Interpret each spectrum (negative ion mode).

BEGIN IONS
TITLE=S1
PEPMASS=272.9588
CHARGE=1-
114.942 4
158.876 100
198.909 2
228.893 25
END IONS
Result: Reads as inorganic or metal-containing ion. (p = 0.65). RT = 595 s CE 35.

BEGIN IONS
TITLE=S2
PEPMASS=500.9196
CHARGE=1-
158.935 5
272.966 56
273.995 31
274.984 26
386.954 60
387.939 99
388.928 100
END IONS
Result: Reads as inorganic or metal-containing ion. (p = 0.65). RT = 603 s CE 35.

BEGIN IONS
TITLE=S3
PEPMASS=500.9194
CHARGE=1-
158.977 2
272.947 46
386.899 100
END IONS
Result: Reads as inorganic or metal-containing ion. A better scan would help confirm this. (p = 0.78). RT = 598 s CE 35.

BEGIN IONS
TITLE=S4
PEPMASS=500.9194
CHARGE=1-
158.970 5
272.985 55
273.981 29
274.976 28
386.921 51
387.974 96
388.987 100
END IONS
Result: Reads as inorganic or metal-containing ion. (p = 0.65). RT = 600 s CE 35.

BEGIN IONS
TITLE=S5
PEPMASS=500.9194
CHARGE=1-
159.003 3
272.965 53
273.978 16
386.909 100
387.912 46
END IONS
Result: Reads as inorganic or metal-containing ion. A better scan would help confirm this. (p = 0.78). RT = 597 s CE 35.

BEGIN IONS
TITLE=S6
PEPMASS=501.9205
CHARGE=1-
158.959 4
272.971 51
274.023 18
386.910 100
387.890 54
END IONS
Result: Reads as inorganic or metal-containing ion. (p = 0.65). RT = 596 s CE 35.

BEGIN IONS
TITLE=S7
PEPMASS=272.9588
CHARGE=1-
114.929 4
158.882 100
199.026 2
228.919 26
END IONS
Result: Reads as inorganic or metal-containing ion. (p = 0.65). RT = 598 s CE 35.

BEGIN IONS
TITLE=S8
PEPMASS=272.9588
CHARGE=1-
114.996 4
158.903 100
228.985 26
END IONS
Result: Reads as inorganic or metal-containing ion. (p = 0.65). RT = 601 s CE 35.

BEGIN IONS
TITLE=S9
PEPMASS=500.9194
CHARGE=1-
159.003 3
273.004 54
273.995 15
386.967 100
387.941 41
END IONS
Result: Reads as inorganic or metal-containing ion. (p = 0.80). RT = 598 s CE 35.

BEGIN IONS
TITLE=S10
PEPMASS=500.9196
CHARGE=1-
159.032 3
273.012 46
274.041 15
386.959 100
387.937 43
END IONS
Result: Reads as inorganic or metal-containing ion. A better scan would help confirm this. (p = 0.78). RT = 603 s CE 35.

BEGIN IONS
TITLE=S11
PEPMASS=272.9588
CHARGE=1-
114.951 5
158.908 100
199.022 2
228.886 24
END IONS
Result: Reads as inorganic or metal-containing ion. (p = 0.65). RT = 599 s CE 35.

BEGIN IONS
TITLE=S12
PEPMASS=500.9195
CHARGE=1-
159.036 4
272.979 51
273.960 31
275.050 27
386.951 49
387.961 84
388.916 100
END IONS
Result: Reads as inorganic or metal-containing ion. (p = 0.65). RT = 601 s CE 35.

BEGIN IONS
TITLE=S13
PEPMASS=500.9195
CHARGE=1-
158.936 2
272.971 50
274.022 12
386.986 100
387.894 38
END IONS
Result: Reads as inorganic or metal-containing ion. A better scan would help confirm this. (p = 0.78). RT = 594 s CE 35.

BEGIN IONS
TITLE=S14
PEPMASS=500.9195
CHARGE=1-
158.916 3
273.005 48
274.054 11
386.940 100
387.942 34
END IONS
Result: Reads as inorganic or metal-containing ion. (p = 0.65). RT = 601 s CE 35.

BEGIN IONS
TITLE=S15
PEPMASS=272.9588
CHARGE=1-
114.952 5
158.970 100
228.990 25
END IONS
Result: Reads as inorganic or metal-containing ion. A better scan would help confirm this. (p = 0.78). RT = 603 s CE 35.

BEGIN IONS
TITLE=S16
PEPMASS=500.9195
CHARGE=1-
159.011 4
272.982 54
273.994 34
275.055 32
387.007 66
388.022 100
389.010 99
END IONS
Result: Reads as inorganic or metal-containing ion. A better scan would help confirm this. (p = 0.78). RT = 594 s CE 35.

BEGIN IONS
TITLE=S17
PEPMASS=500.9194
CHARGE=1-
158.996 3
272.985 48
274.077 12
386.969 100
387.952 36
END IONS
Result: Reads as inorganic or metal-containing ion. (p = 0.80). RT = 600 s CE 35.

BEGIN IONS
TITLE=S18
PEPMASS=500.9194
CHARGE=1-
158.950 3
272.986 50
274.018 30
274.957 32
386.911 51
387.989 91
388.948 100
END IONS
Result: Reads as inorganic or metal-containing ion. (p = 0.80). RT = 599 s CE 35.

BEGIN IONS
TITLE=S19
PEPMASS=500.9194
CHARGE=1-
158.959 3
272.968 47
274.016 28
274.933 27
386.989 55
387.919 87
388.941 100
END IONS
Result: Reads as inorganic or metal-containing ion. (p = 0.65). RT = 597 s CE 35.

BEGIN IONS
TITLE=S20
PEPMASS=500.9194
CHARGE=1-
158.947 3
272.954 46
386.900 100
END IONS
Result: Reads as inorganic or metal-containing ion. A better scan would help confirm this. (p = 0.78). RT = 600 s CE 35.

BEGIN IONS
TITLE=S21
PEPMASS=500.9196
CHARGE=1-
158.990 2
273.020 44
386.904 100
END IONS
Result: Reads as inorganic or metal-containing ion. A better scan would help confirm this. (p = 0.78). RT = 602 s CE 35.

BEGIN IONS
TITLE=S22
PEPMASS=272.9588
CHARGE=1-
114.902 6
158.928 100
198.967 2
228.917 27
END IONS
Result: Reads as inorganic or metal-containing ion. (p = 0.65). RT = 596 s CE 35.

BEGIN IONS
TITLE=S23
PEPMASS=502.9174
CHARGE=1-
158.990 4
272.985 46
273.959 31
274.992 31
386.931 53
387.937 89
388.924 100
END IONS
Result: Reads as inorganic or metal-containing ion. (p = 0.65). RT = 596 s CE 35.

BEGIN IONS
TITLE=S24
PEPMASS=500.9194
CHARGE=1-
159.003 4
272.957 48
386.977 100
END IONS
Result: Reads as inorganic or metal-containing ion. A better scan would help confirm this. (p = 0.78). RT = 595 s CE 35.

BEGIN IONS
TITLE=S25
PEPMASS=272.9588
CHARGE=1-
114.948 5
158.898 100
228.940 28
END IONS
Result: Reads as inorganic or metal-containing ion. (p = 0.65). RT = 602 s CE 35.

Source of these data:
Listed for the study as a whole: Petroselinum crispum, blank sample
Instrument: LTQ-FT (Thermo Fisher Scientific)
Run details: organism: Petroselinum crispum; cultivar: Paramount; tissue: root
Project: LC-MS analysis of parsley
